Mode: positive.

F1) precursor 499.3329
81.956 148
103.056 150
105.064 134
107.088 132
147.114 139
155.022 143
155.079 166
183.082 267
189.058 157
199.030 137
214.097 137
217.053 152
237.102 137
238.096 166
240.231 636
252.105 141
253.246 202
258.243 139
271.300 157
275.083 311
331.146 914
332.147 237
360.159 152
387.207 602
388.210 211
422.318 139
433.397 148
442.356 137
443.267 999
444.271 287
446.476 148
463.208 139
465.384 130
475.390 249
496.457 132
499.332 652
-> Precursor loses C4H8 to 443.267. Candidate ion formulas, none certain: C33H43N2O2+, score 0.18. Elutes at 810 s.

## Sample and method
Source given for the study: mixed oral bacterial isolates
Instrument: maXis
Sample metadata: material: biofilm extract; medium: SHI medium with sucrose
Title: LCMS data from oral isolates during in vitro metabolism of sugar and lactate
Keywords: oral bacteria
